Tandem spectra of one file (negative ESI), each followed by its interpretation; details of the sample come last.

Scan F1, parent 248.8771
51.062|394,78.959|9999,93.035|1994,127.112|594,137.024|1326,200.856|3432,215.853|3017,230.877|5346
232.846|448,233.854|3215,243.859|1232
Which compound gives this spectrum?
Likely inorganic or metal-containing ion. The spectrum may be mixed. RT = 12.2 min CE 40.

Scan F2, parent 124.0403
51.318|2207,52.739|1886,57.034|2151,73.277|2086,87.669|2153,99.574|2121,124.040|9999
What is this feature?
Composition C6H6NO2-; not identified further. A better scan would help confirm this. The spectrum may be mixed. RT = 12.2 min CE 40.

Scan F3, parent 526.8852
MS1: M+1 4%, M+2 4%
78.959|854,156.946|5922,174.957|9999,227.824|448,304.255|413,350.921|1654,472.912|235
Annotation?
Likely inorganic or metal-containing ion. RT = 12.2 min CE 40.

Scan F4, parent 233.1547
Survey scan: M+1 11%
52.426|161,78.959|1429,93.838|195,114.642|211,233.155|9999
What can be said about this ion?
Ion formula probably C15H21O2-. A better scan would help confirm this. RT = 12.2 min CE 40.

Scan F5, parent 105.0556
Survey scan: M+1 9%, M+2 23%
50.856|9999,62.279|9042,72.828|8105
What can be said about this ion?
Ion formula probably C4H9O3-. Another ion of the same compound would help confirm this. Much of the strong signal is not assigned to this ion. RT = 12.2 min CE 40.

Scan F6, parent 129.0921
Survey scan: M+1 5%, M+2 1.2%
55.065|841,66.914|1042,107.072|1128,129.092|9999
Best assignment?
Composition C7H13O2-; not identified further. RT = 12.2 min CE 40.

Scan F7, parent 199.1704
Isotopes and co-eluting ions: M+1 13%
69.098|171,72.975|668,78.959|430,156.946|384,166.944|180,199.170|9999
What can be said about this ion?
Composition C12H23O2-; not identified further. RT = 12.2 min CE 40.

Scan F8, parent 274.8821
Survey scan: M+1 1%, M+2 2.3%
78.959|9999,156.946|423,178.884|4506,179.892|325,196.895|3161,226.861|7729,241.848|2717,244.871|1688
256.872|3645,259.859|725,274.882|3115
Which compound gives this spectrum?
Likely inorganic or metal-containing ion. RT = 12.2 min CE 40.

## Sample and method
Acquired on: Thermo Q Exactive HF-X Orbitrap
Method: negative ion data-dependent MS/MS
Run type: pooled QC
This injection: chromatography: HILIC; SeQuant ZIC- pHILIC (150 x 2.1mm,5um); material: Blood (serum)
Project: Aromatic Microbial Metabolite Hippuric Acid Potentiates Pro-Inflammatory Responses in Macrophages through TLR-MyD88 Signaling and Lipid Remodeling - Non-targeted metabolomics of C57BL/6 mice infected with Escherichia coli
